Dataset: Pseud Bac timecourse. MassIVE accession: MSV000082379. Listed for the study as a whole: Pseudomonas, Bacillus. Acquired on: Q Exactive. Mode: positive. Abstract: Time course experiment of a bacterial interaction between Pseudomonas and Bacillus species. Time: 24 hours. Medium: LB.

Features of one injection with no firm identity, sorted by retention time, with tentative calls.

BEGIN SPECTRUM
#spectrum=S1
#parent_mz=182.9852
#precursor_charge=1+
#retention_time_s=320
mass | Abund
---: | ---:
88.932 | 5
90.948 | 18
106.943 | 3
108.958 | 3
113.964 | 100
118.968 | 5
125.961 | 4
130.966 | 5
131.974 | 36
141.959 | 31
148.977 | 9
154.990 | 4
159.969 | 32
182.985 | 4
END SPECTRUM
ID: Reads as inorganic or metal-containing ion.

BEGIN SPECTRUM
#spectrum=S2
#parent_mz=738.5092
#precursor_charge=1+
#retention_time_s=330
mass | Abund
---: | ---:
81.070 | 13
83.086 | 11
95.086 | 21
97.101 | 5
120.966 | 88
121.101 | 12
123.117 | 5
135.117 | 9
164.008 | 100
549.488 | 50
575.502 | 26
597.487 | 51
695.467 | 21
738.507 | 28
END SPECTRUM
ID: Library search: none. Formula: undetermined. Small ions: 135.117 C10H15+, 123.117 C9H15+, 121.101 C9H13+, 97.101 C7H13+, 95.086 C7H11+, 83.086 C6H11+, 81.070 C6H9+.

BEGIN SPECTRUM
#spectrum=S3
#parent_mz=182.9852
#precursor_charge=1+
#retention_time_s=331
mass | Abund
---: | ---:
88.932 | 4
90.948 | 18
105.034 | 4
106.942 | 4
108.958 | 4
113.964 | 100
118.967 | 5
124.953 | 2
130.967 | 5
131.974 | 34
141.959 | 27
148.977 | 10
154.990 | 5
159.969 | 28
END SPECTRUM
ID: Reads as inorganic or metal-containing ion.

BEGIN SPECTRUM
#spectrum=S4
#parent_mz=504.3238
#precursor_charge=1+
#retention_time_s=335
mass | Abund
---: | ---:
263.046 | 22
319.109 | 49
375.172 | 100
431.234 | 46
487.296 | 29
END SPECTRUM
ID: [M+NH4]+ of C29H43O4P; best candidate, uncertain: CC(C)(C)c1cc2c(c(C(C)(C)C)c1)OP(=O)(O)Oc1c(cc(C(C)(C)C)cc1C(C)(C)C)C2.
Peak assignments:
m/z 263.046 C13H12O4P+
m/z 319.109 C17H20O4P+
m/z 375.172 C21H28O4P+
m/z 431.234 C25H36O4P+
m/z 487.296 C29H44O4P+
Structure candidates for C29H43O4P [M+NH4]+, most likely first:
CC(C)(C)c1cc2c(c(C(C)(C)C)c1)OP(=O)(O)Oc1c(cc(C(C)(C)C)cc1C(C)(C)C)C2 (0.63)
other (0.37)

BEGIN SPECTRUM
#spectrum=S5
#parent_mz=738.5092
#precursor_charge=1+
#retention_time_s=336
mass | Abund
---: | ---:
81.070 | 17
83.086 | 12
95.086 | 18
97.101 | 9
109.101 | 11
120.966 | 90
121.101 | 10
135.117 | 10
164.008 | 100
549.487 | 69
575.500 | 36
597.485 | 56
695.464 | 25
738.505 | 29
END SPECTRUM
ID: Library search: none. Formula: undetermined. Small ions: 135.117 C10H15+, 121.101 C9H13+, 109.101 C8H13+, 97.101 C7H13+, 95.086 C7H11+, 83.086 C6H11+, 81.070 C6H9+.

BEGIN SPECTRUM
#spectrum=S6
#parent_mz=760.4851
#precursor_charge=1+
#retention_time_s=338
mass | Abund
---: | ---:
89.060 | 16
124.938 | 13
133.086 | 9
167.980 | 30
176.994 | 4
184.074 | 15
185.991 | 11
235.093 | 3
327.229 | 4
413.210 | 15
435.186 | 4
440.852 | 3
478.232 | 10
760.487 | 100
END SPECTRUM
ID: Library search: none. Formula: undetermined. Small ions: 133.086 C6H13O3+, 89.060 C4H9O2+. Often a marker: 133.086 (polyethylene glycol unit), 89.060 (polyethylene glycol unit); isomers are possible.

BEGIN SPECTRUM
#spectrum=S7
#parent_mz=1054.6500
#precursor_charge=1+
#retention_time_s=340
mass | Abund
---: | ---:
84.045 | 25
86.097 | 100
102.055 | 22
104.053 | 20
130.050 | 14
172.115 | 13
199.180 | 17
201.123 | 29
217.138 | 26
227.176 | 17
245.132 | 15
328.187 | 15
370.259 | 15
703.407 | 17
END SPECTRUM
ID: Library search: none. Formula: undetermined. Small ions: 130.050 C5H8NO3+, 102.055 C4H8NO2+, 86.097 C5H12N+, 84.045 C4H6NO+. Often a marker: 86.097 (leucine or isoleucine immonium), 84.045 (glutamate or glutamine fragment); isomers are possible.

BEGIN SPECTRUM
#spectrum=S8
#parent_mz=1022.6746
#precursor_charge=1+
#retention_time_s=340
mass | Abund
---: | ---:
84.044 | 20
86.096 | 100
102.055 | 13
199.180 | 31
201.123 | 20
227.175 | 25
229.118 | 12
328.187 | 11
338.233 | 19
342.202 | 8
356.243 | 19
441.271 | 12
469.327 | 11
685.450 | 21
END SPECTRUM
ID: Likely formula C52H91N7O13 ([M+H]+, ion C52H92N7O13+).
Peak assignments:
m/z 84.044 C4H6NO+
m/z 86.096 C5H12N+
m/z 102.055 C4H8NO2+
m/z 199.180 C11H23N2O+
m/z 201.123 C9H17N2O3+
m/z 227.175 C12H23N2O2+
m/z 229.118 C10H17N2O4+
m/z 328.187 C15H26N3O5+
m/z 342.202 C16H28N3O5+
Structure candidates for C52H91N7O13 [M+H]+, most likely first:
Surfactin B, CC(C)CCCCCCCCC1CC(=O)NC(CCC(=O)O)C(=O)NC(CC(C)C)C(=O)NC(CC(C)C)C(=O)NC(C(C)C)C(=O)NC(CC(=O)O)C(=O)NC(CC(C)C)C(=O)NC(CC(C)C)C(=O)O1 (0.30)
CCC(C)CCCCCCCC1CC(=O)NC(CCC(=O)O)C(=O)NC(CC(C)C)C(=O)NC(CC(C)C)C(=O)NC(C(C)C)C(=O)NC(CC(=O)O)C(=O)NC(CC(C)C)C(=O)NC(CC(C)C)C(=O)O1 (0.17)
CCC(C)C1NC(=O)C(CC(C)C)NC(=O)C(CC(=O)O)NC(=O)C(C(C)C)NC(=O)C(CC(C)C)NC(=O)C(CC(C)C)NC(=O)C(CCC(=O)O)NC(=O)CC(CCCCCCCCC(C)C)OC1=O (0.16)
Surfactin, CCCCCCCCCCCC1CC(=O)NC(CCC(=O)O)C(=O)NC(CC(C)C)C(=O)NC(CC(C)C)C(=O)NC(C(C)C)C(=O)NC(CC(=O)O)C(=O)NC(CC(C)C)C(=O)NC(CC(C)C)C(=O)O1 (0.09)
other (0.28)

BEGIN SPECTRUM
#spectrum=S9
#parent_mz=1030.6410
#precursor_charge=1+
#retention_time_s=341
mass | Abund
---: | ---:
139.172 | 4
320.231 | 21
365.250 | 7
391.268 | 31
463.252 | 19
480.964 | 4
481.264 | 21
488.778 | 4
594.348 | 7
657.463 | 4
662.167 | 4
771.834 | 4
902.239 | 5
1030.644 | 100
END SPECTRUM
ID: Likely formula C51H89N7O13 ([M+Na]+, ion C51H89N7NaO13+).
Peak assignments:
m/z 320.231 C16H31N3NaO2+
m/z 365.250 C14H33N6O5+
m/z 1030.644 C51H89N7NaO13+ (precursor)
Structure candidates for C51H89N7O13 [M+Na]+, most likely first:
Surfactin A, CC(C)CCCCCCCC1CC(=O)NC(CCC(=O)O)C(=O)NC(CC(C)C)C(=O)NC(CC(C)C)C(=O)NC(C(C)C)C(=O)NC(CC(=O)O)C(=O)NC(CC(C)C)C(=O)NC(CC(C)C)C(=O)O1 (0.19)
CCC(C)C1NC(=O)C(CC(C)C)NC(=O)C(CC(=O)O)NC(=O)C(C(C)C)NC(=O)C(CC(C)C)NC(=O)C(CC(C)C)NC(=O)C(CCC(=O)O)NC(=O)CC(CCCCCCCC(C)C)OC1=O (0.09)
CCC(C)CCCCCCC1CC(=O)NC(CCC(=O)O)C(=O)NC(CC(C)C)C(=O)NC(CC(C)C)C(=O)NC(C(C)C)C(=O)NC(CC(=O)O)C(=O)NC(CC(C)C)C(=O)NC(CC(C)C)C(=O)O1 (0.09)
CCC(C)CCCCCCC1CC(=O)NC(CCC(=O)O)C(=O)NC(CC(C)C)C(=O)NC(CC(C)C)C(=O)NC(C(C)C)C(=O)NC(CC(=O)O)C(=O)NC(CC(C)C)C(=O)NC(C(C)CC)C(=O)O1 (0.07)
Gageostatin C, CCC(C)CC(C)CCCC=CC(=O)NC(CCC(=O)O)C(=O)NC(CC(C)C)C(=O)NC(CC(C)C)C(=O)NC(C(=O)NC(CC(=O)O)C(=O)NC(CC(C)C)C(=O)NC(CC(C)C)C(=O)O)C(C)C (0.04)
other (0.52)

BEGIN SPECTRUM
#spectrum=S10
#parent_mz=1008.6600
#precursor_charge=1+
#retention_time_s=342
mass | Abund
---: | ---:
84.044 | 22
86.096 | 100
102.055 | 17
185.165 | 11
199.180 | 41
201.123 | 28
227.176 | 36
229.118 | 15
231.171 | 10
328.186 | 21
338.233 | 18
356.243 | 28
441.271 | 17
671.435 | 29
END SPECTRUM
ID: Likely formula C51H89N7O13 ([M+H]+, ion C51H90N7O13+). Class: Peptidomimetics.
Peak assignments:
m/z 84.044 C4H6NO+
m/z 86.096 C5H12N+
m/z 102.055 C4H8NO2+
m/z 185.165 C10H21N2O+
m/z 199.180 C11H23N2O+
m/z 201.123 C9H17N2O3+
m/z 227.176 C12H23N2O2+
m/z 229.118 C10H17N2O4+
m/z 231.171 C11H23N2O3+
m/z 328.186 C15H26N3O5+
Structure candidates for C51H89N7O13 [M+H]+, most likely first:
CC(C)CCCCCCCCC1CC(=O)NC(CCC(=O)O)C(=O)NC(CC(C)C)C(=O)NC(CC(C)C)C(=O)NC(C(C)C)C(=O)NC(CC(=O)O)C(=O)NC(CC(C)C)C(=O)NC(C(C)C)C(=O)O1 (0.27)
CCCCCCCCCCCC1CC(=O)NC(CCC(=O)O)C(=O)NC(CC(C)C)C(=O)NC(CC(C)C)C(=O)NC(C(C)C)C(=O)NC(CC(=O)O)C(=O)NC(CC(C)C)C(=O)NC(C(C)C)C(=O)O1 (in silico) (0.05)
CCC(C)CCCCCCCC1CC(=O)NC(CCC(=O)O)C(=O)NC(CC(C)C)C(=O)NC(CC(C)C)C(=O)NC(C(C)C)C(=O)NC(CC(=O)O)C(=O)NC(CC(C)C)C(=O)NC(C(C)C)C(=O)O1 (0.04)
other (0.64)

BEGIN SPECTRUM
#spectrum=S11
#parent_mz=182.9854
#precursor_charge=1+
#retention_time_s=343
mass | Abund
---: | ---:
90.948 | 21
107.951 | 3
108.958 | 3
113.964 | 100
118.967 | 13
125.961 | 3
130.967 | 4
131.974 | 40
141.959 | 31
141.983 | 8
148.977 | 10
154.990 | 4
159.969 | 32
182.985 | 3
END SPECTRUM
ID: Reads as inorganic or metal-containing ion.

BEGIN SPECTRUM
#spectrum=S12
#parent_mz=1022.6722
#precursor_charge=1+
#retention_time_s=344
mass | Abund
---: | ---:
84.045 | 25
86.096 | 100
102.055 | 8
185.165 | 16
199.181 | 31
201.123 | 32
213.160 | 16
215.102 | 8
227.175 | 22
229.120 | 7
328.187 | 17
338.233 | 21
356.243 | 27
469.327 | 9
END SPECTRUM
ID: Likely formula C52H91N7O13 ([M+H]+, ion C52H92N7O13+). Class: Peptidomimetics.
Peak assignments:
m/z 84.045 C4H6NO+
m/z 86.096 C5H12N+
m/z 102.055 C4H8NO2+
m/z 185.165 C10H21N2O+
m/z 199.181 C11H23N2O+
m/z 201.123 C9H17N2O3+
m/z 213.160 C11H21N2O2+
m/z 215.102 C9H15N2O4+
m/z 227.175 C12H23N2O2+
m/z 229.120 C11H13N6+
m/z 356.243 C19H34NO5+
Structure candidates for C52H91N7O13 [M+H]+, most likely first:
Surfactin B, CC(C)CCCCCCCCC1CC(=O)NC(CCC(=O)O)C(=O)NC(CC(C)C)C(=O)NC(CC(C)C)C(=O)NC(C(C)C)C(=O)NC(CC(=O)O)C(=O)NC(CC(C)C)C(=O)NC(CC(C)C)C(=O)O1 (0.30)
CCC(C)CCCCCCCC1CC(=O)NC(CCC(=O)O)C(=O)NC(CC(C)C)C(=O)NC(CC(C)C)C(=O)NC(C(C)C)C(=O)NC(CC(=O)O)C(=O)NC(CC(C)C)C(=O)NC(CC(C)C)C(=O)O1 (0.17)
CCC(C)C1NC(=O)C(CC(C)C)NC(=O)C(CC(=O)O)NC(=O)C(C(C)C)NC(=O)C(CC(C)C)NC(=O)C(CC(C)C)NC(=O)C(CCC(=O)O)NC(=O)CC(CCCCCCCCC(C)C)OC1=O (0.16)
Surfactin, CCCCCCCCCCCC1CC(=O)NC(CCC(=O)O)C(=O)NC(CC(C)C)C(=O)NC(CC(C)C)C(=O)NC(C(C)C)C(=O)NC(CC(=O)O)C(=O)NC(CC(C)C)C(=O)NC(CC(C)C)C(=O)O1 (0.09)
other (0.28)

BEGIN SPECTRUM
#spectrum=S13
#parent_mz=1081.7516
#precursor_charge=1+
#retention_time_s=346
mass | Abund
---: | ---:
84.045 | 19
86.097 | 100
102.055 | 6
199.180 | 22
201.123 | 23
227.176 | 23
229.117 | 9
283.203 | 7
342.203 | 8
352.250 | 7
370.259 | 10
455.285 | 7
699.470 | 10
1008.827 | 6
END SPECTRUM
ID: Ion formula probably C55H101N8O13+. Another ion of the same compound would help confirm this.
Peak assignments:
m/z 84.045 C4H6NO+
m/z 86.097 C5H12N+
m/z 102.055 C4H8NO2+
m/z 199.180 C11H23N2O+
m/z 201.123 C9H17N2O3+
m/z 227.176 C12H23N2O2+
m/z 283.203 C15H27N2O3+

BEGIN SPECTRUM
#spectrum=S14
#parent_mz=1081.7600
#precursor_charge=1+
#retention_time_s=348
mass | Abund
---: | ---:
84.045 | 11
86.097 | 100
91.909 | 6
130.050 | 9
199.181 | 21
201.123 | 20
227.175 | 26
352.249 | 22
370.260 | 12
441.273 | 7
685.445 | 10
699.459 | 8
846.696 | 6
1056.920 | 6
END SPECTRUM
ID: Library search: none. Formula: undetermined. Small ions: 130.050 C5H8NO3+, 86.097 C5H12N+, 84.045 C4H6NO+. Often a marker: 86.097 (leucine or isoleucine immonium); isomers are possible.

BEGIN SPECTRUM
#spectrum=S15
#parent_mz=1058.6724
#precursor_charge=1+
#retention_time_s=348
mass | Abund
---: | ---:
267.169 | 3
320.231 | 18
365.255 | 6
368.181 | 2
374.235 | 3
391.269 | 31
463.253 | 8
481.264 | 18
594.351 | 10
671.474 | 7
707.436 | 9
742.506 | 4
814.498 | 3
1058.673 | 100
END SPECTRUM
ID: Likely formula C53H93N7O13 ([M+Na]+, ion C53H93N7NaO13+).
Peak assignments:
m/z 267.169 C12H24N2NaO3+
m/z 320.231 C16H31N3NaO2+
m/z 814.498 C43H68N5O10+
m/z 1058.673 C53H93N7NaO13+ (precursor)
Structure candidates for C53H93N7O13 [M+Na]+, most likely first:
Surfactin C, CC(C)CCCCCCCCCC1CC(O)=NC(CCC(=O)O)C(O)=NC(CC(C)C)C(O)=NC(CC(C)C)C(O)=NC(C(C)C)C(O)=NC(CC(=O)O)C(O)=NC(CC(C)C)C(O)=NC(CC(C)C)C(=O)O1 (0.18)
CC(C)CCCCCCCCCCC1OC(=O)C(CC(C)C)NC(=O)C(CC(C)C)NC(=O)C(CC(=O)O)NC(=O)C(C(C)C)NC(=O)C(CC(C)C)NC(=O)C(CC(C)C)NC(=O)C(CCC(=O)O)NC1=O (0.10)
CCCCCCCCCCCCC1CC(=O)NC(CCC(=O)O)C(=O)NC(CC(C)C)C(=O)NC(CC(C)C)C(=O)NC(C(C)C)C(=O)NC(CC(=O)O)C(=O)NC(CC(C)C)C(=O)NC(CC(C)C)C(=O)O1 (0.07)
CCC(C)CCCCCCCCC1CC(O)=NC(CCC(=O)O)C(O)=NC(CC(C)C)C(O)=NC(CC(C)C)C(O)=NC(C(C)C)C(O)=NC(CC(=O)O)C(O)=NC(CC(C)C)C(O)=NC(CC(C)C)C(=O)O1 (0.06)
CCC(C)CCCCCCCCC1CC(=O)NC(CCC(=O)O)C(=O)NC(CC(C)C)C(=O)NC(CC(C)C)C(=O)NC(C(C)C)C(=O)NC(CC(=O)O)C(=O)NC(CC(C)C)C(=O)NC(C(C)CC)C(=O)O1 (0.05)
other (0.54)

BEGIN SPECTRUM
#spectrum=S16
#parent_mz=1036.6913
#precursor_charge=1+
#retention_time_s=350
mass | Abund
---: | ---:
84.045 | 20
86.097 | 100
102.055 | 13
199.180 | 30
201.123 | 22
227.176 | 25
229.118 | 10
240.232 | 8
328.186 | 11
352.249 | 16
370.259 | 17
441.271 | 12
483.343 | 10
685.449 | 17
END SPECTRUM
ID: Likely formula C53H93N7O13 ([M+H]+, ion C53H94N7O13+). Class: Peptidomimetics.
Peak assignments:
m/z 84.045 C4H6NO+
m/z 86.097 C5H12N+
m/z 102.055 C4H8NO2+
m/z 199.180 C11H23N2O+
m/z 201.123 C9H17N2O3+
m/z 227.176 C12H23N2O2+
m/z 229.118 C10H17N2O4+
m/z 240.232 C15H30NO+
m/z 328.186 C15H26N3O5+
Structure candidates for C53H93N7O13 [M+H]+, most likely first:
Surfactin C, CC(C)CCCCCCCCCC1CC(O)=NC(CCC(=O)O)C(O)=NC(CC(C)C)C(O)=NC(CC(C)C)C(O)=NC(C(C)C)C(O)=NC(CC(=O)O)C(O)=NC(CC(C)C)C(O)=NC(CC(C)C)C(=O)O1 (0.30)
CCCCCCCCCCCCC1CC(=O)NC(CCC(=O)O)C(=O)NC(CC(C)C)C(=O)NC(CC(C)C)C(=O)NC(C(C)C)C(=O)NC(CC(=O)O)C(=O)NC(CC(C)C)C(=O)NC(CC(C)C)C(=O)O1 (0.15)
CC(C)CCCCCCCCCCC1OC(=O)C(CC(C)C)NC(=O)C(CC(C)C)NC(=O)C(CC(=O)O)NC(=O)C(C(C)C)NC(=O)C(CC(C)C)NC(=O)C(CC(C)C)NC(=O)C(CCC(=O)O)NC1=O (0.07)
CCC(C)CCCCCCCCC1CC(O)=NC(CCC(=O)O)C(O)=NC(CC(C)C)C(O)=NC(CC(C)C)C(O)=NC(C(C)C)C(O)=NC(CC(=O)O)C(O)=NC(CC(C)C)C(O)=NC(CC(C)C)C(=O)O1 (0.06)
CCC(C)CCCCCCCCC1CC(=O)NC(CCC(=O)O)C(=O)NC(CC(C)C)C(=O)NC(CC(C)C)C(=O)NC(C(C)C)C(=O)NC(CC(=O)O)C(=O)NC(CC(C)C)C(=O)NC(C(C)CC)C(=O)O1 (0.05)
other (0.37)

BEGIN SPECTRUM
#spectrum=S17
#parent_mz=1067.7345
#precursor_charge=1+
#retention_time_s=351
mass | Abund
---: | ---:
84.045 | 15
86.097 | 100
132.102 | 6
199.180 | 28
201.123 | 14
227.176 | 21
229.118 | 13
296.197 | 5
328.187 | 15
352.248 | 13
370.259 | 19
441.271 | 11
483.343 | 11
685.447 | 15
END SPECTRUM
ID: Likely formula C54H95N7O13 ([M+NH4]+, ion C54H99N8O13+).
Peak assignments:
m/z 84.045 C4H6NO+
m/z 86.097 C5H12N+
m/z 132.102 C6H14NO2+
m/z 199.180 C11H23N2O+
m/z 201.123 C9H17N2O3+
m/z 227.176 C12H23N2O2+
m/z 229.118 C10H17N2O4+
m/z 296.197 C15H26N3O3+
m/z 328.187 C15H26N3O5+
m/z 352.248 C20H34NO4+
Structure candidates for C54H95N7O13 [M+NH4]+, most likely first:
Surfactin D, CC(C)CCCCCCCCCCC1CC(=O)NC(CCC(=O)O)C(=O)NC(CC(C)C)C(=O)NC(CC(C)C)C(=O)NC(C(C)C)C(=O)NC(CC(=O)O)C(=O)NC(CC(C)C)C(=O)NC(CC(C)C)C(=O)O1 (0.10)
other (0.90)

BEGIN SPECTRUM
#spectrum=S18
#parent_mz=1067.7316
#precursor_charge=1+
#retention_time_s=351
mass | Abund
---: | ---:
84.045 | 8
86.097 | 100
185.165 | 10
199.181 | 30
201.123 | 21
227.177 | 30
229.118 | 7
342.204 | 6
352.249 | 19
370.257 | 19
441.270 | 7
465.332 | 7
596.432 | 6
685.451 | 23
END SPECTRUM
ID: Likely formula C54H95N7O13 ([M+NH4]+, ion C54H99N8O13+).
Peak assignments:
m/z 84.045 C4H6NO+
m/z 86.097 C5H12N+
m/z 185.165 C10H21N2O+
m/z 199.181 C11H23N2O+
m/z 201.123 C9H17N2O3+
m/z 229.118 C10H17N2O4+
m/z 465.332 C26H45N2O5+
m/z 596.432 C37H58NO5+
Structure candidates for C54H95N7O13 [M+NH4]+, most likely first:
Surfactin D, CC(C)CCCCCCCCCCC1CC(=O)NC(CCC(=O)O)C(=O)NC(CC(C)C)C(=O)NC(CC(C)C)C(=O)NC(C(C)C)C(=O)NC(CC(=O)O)C(=O)NC(CC(C)C)C(=O)NC(CC(C)C)C(=O)O1 (0.10)
other (0.90)

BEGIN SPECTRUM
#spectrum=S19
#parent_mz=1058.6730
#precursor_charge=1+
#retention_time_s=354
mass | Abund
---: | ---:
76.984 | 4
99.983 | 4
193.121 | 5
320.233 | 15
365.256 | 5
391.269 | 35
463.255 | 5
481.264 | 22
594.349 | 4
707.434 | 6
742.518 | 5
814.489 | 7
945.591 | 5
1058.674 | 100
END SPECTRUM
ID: Likely formula C53H93N7O13 ([M+Na]+, ion C53H93N7NaO13+).
Peak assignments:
m/z 320.233 C18H30N3O2+
m/z 1058.674 C53H93N7NaO13+ (precursor)
Structure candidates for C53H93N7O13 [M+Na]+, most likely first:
Surfactin C, CC(C)CCCCCCCCCC1CC(O)=NC(CCC(=O)O)C(O)=NC(CC(C)C)C(O)=NC(CC(C)C)C(O)=NC(C(C)C)C(O)=NC(CC(=O)O)C(O)=NC(CC(C)C)C(O)=NC(CC(C)C)C(=O)O1 (0.30)
CC(C)CCCCCCCCCCC1OC(=O)C(CC(C)C)NC(=O)C(CC(C)C)NC(=O)C(CC(=O)O)NC(=O)C(C(C)C)NC(=O)C(CC(C)C)NC(=O)C(CC(C)C)NC(=O)C(CCC(=O)O)NC1=O (0.10)
CCCCCCCCCCCCC1CC(=O)NC(CCC(=O)O)C(=O)NC(CC(C)C)C(=O)NC(CC(C)C)C(=O)NC(C(C)C)C(=O)NC(CC(=O)O)C(=O)NC(CC(C)C)C(=O)NC(CC(C)C)C(=O)O1 (0.10)
CCC(C)CCCCCCCCC1CC(O)=NC(CCC(=O)O)C(O)=NC(CC(C)C)C(O)=NC(CC(C)C)C(O)=NC(C(C)C)C(O)=NC(CC(=O)O)C(O)=NC(CC(C)C)C(O)=NC(CC(C)C)C(=O)O1 (0.06)
CCC(C)CCCCCCCCC1CC(=O)NC(CCC(=O)O)C(=O)NC(CC(C)C)C(=O)NC(CC(C)C)C(=O)NC(C(C)C)C(=O)NC(CC(=O)O)C(=O)NC(CC(C)C)C(=O)NC(C(C)CC)C(=O)O1 (0.06)
other (0.38)

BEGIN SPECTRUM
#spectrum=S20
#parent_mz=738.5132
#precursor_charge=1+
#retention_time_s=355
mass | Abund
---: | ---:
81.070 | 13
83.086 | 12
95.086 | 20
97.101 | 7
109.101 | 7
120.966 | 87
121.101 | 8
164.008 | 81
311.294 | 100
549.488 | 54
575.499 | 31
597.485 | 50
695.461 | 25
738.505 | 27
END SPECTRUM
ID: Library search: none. Formula: undetermined. Small ions: 121.101 C9H13+, 109.101 C8H13+, 97.101 C7H13+, 95.086 C7H11+, 83.086 C6H11+, 81.070 C6H9+.

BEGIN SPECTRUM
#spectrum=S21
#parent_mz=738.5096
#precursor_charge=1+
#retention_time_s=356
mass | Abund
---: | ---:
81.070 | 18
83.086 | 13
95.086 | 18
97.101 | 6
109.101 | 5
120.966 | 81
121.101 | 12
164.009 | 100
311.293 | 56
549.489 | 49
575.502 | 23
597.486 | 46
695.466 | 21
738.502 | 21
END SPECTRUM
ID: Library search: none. Formula: undetermined. Small ions: 121.101 C9H13+, 97.101 C7H13+, 95.086 C7H11+, 83.086 C6H11+, 81.070 C6H9+.

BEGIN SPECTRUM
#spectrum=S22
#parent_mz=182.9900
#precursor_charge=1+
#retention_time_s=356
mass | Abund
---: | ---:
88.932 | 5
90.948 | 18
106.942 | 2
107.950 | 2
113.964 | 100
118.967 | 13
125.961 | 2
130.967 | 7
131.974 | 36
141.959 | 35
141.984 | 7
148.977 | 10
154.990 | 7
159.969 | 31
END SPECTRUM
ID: Reads as inorganic or metal-containing ion.

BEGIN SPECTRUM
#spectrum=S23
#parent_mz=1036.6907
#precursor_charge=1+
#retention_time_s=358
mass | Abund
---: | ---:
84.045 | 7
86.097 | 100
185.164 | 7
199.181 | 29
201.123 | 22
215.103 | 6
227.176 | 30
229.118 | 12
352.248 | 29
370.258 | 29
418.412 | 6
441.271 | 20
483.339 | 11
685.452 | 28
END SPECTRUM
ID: Likely formula C53H93N7O13 ([M+H]+, ion C53H94N7O13+).
Peak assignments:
m/z 84.045 C4H6NO+
m/z 86.097 C5H12N+
m/z 185.164 C10H21N2O+
m/z 199.181 C11H23N2O+
m/z 201.123 C9H17N2O3+
m/z 215.103 C9H15N2O4+
m/z 227.176 C12H23N2O2+
m/z 229.118 C10H17N2O4+
m/z 370.258 C20H36NO5+
m/z 418.412 C22H52N5O2+
m/z 441.271 C21H37N4O6+
Structure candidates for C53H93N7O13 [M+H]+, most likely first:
Surfactin C, CC(C)CCCCCCCCCC1CC(O)=NC(CCC(=O)O)C(O)=NC(CC(C)C)C(O)=NC(CC(C)C)C(O)=NC(C(C)C)C(O)=NC(CC(=O)O)C(O)=NC(CC(C)C)C(O)=NC(CC(C)C)C(=O)O1 (0.30)
CCCCCCCCCCCCC1CC(=O)NC(CCC(=O)O)C(=O)NC(CC(C)C)C(=O)NC(CC(C)C)C(=O)NC(C(C)C)C(=O)NC(CC(=O)O)C(=O)NC(CC(C)C)C(=O)NC(CC(C)C)C(=O)O1 (0.15)
CC(C)CCCCCCCCCCC1OC(=O)C(CC(C)C)NC(=O)C(CC(C)C)NC(=O)C(CC(=O)O)NC(=O)C(C(C)C)NC(=O)C(CC(C)C)NC(=O)C(CC(C)C)NC(=O)C(CCC(=O)O)NC1=O (0.07)
CCC(C)CCCCCCCCC1CC(O)=NC(CCC(=O)O)C(O)=NC(CC(C)C)C(O)=NC(CC(C)C)C(O)=NC(C(C)C)C(O)=NC(CC(=O)O)C(O)=NC(CC(C)C)C(O)=NC(CC(C)C)C(=O)O1 (0.06)
CCC(C)CCCCCCCCC1CC(=O)NC(CCC(=O)O)C(=O)NC(CC(C)C)C(=O)NC(CC(C)C)C(=O)NC(C(C)C)C(=O)NC(CC(=O)O)C(=O)NC(CC(C)C)C(=O)NC(C(C)CC)C(=O)O1 (0.05)
other (0.37)

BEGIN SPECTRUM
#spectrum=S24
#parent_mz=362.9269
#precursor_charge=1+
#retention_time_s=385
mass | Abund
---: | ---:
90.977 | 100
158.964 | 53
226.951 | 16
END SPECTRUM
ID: Likely salt cluster ion: C5H5O10Na6+.

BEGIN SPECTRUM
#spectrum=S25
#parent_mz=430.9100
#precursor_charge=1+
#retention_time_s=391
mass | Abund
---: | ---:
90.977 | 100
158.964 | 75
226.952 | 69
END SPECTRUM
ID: Reads as inorganic or metal-containing ion.

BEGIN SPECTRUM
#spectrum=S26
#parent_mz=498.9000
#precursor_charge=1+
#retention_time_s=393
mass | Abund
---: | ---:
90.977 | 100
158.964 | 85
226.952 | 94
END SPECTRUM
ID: Likely salt cluster ion: C7H3O10F6Na6+.

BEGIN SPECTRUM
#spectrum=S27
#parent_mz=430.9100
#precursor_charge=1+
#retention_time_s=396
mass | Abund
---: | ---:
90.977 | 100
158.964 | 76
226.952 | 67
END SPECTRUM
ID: Reads as inorganic or metal-containing ion.

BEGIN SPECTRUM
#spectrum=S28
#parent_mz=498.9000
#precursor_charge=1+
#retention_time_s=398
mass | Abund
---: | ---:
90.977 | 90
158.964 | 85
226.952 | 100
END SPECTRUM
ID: Likely salt cluster ion: C7H3O10F6Na6+.

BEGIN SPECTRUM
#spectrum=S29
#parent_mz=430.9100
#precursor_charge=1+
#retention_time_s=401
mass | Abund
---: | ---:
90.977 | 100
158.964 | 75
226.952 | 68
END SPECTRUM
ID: Reads as inorganic or metal-containing ion.
